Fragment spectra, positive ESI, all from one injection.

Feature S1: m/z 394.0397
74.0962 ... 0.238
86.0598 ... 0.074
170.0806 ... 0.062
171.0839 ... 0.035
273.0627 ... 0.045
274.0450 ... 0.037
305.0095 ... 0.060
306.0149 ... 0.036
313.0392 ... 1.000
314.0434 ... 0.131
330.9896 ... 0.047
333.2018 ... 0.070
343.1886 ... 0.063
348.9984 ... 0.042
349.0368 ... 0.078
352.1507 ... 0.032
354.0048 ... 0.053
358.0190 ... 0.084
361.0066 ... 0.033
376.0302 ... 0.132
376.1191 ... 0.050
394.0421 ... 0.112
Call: Losses from the precursor: H2O to 376.0302. Low-mass fragments fit 170.0806 C8H12NO3+, 86.0598 C4H8NO+, 74.0962 C4H12N+. Ranked ion formulas (unconfirmed): C17H16NO6S2+ (score 0.20, explains 59%). Elutes at 272 s.

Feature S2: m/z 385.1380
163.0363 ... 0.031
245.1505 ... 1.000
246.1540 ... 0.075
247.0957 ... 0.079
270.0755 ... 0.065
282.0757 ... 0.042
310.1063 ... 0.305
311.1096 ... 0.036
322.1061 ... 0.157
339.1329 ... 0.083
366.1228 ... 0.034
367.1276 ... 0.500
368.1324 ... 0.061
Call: Tentative composition C20H21N2O6+. Elutes at 268 s.

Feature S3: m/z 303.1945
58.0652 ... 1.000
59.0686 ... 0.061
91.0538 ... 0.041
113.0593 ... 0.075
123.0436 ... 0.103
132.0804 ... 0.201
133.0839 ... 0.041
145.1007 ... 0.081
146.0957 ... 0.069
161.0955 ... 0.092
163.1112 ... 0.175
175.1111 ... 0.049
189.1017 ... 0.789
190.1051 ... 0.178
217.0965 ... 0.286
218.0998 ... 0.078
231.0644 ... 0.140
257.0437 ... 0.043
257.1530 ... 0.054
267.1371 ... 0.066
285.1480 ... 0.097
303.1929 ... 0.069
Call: Composition C19H27O3+; not identified further. This scan alone may not settle the call. Much of the strong signal is not assigned to this ion. Elutes at 273 s.

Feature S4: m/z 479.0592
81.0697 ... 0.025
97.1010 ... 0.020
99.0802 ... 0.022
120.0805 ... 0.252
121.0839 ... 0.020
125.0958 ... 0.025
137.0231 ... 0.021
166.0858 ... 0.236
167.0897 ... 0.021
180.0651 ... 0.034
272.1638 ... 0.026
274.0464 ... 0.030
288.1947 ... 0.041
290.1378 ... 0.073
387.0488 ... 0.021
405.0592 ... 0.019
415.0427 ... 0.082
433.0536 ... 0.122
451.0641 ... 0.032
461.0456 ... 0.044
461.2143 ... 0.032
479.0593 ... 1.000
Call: Losses from the precursor: CO to 451.0641, CH2O2 to 433.0536, CH2O2 + H2O to 415.0427. Low-mass fragments fit 125.0958 C8H13O+, 120.0805 C8H10N+, 99.0802 C6H11O+, 97.1010 C7H13+, 81.0697 C6H9+. Elutes at 285 s.

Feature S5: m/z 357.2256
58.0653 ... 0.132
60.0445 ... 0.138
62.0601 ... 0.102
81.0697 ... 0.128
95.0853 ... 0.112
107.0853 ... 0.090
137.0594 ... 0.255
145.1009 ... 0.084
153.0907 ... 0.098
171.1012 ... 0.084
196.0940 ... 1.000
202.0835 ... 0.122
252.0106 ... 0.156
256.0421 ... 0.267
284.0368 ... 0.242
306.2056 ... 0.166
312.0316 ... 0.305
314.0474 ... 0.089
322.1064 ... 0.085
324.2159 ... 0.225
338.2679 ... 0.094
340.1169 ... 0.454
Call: Tentative composition C19H33O6+. Elutes at 271 s.

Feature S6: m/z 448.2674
81.0697 ... 0.051 C6H9+
95.0852 ... 0.039 C7H11+
105.0696 ... 0.042 C8H9+
120.0441 ... 0.065 C7H6NO+
137.0455 ... 0.142
161.1321 ... 0.040 C12H17+
186.0908 ... 0.078 C12H12NO+
190.0858 ... 0.049 C11H12NO2+
198.0910 ... 0.048 C13H12NO+
204.1013 ... 0.062 C12H14NO2+
228.1013 ... 0.080 C14H14NO2+
234.1117 ... 0.271 C13H16NO3+
259.0592 ... 0.092
326.1734 ... 0.039
333.0269 ... 0.039
376.2258 ... 0.038 C25H30NO2+ (H8O4 lost)
392.0651 ... 0.105
394.2370 ... 0.073 C25H32NO3+ (3 H2O lost)
412.2486 ... 0.186 C25H34NO4+ (2 H2O lost)
430.2602 ... 0.343
431.2632 ... 0.061
448.2700 ... 1.000 C25H38NO6+ precursor
Call: Tentative composition C25H38NO6+. Estimated probability 0.87. Elutes at 270 s.
Ranked candidates for C25H37NO6 [M+H]+: CC12CCC3C(CCC4(O)CC(O)CCC34C=NCCO)C1(O)CCC2C1=CC(=O)OC1 0.14 | none of these 0.86

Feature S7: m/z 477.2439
95.0853 ... 0.028 C7H11+
120.0805 ... 0.035
137.0591 ... 0.028 C8H9O2+
166.0853 ... 0.029
170.0594 ... 0.058
188.0700 ... 0.073
270.1479 ... 0.028
276.1587 ... 0.058
288.1582 ... 0.039
298.0516 ... 0.027
300.0687 ... 0.042
314.0473 ... 0.050
326.0461 ... 0.031
328.0631 ... 0.056
344.0581 ... 0.064
372.1224 ... 0.030
376.0475 ... 0.030
417.2238 ... 0.537 C22H34NaO6+ (C2H4O2 lost)
418.2274 ... 0.073
459.0883 ... 0.047
459.1986 ... 0.059
477.2447 ... 1.000 C24H38NaO8+ precursor
Call: Tentative composition C24H38NaO8+. Estimated probability 0.83. Elutes at 270 s.
Ranked candidates for C24H38O8 [M+Na]+: CC(=O)OC1CC2C(C)(O)C3CCC4C(O)C3(CC(OC(C)=O)C2(O)C1(C)C)CC4(C)O 0.10 | none of these 0.90

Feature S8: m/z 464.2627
81.0698 ... 0.318 C6H9+
85.0646 ... 0.375 C5H9O+
93.0697 ... 0.326 C7H9+
95.0854 ... 0.295 C7H11+
105.0697 ... 0.330 C8H9+
113.0595 ... 0.323 C6H9O2+
120.0442 ... 0.735 C7H6NO+
121.1009 ... 0.302
138.0548 ... 0.354 C7H8NO2+
153.0405 ... 0.317
167.0812 ... 0.405
190.0860 ... 0.748 C11H12NO2+
208.0964 ... 0.460 C11H14NO3+
274.1433 ... 0.330 C16H20NO3+
275.1465 ... 0.545
292.1537 ... 0.721 C16H22NO4+
293.1572 ... 1.000
410.2312 ... 0.519 C25H32NO4+ (3 H2O lost)
427.2824 ... 0.311
428.2408 ... 0.479 C25H34NO5+ (2 H2O lost)
446.2507 ... 0.476
464.2595 ... 0.340 C25H38NO7+ precursor
Call: Likely formula C25H37NO7 ([M+H]+, ion C25H38NO7+). Estimated probability 0.84. Elutes at 287 s.

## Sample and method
Organism or sample type: Alternaria
Mass spectrometer: Q Exactive
Time: 3 weeks
Method: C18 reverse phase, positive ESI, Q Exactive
Material: fungal culture extract
Extract: ethyl acetate
Study: Chemical and Genetic Fungal Diversity
Repository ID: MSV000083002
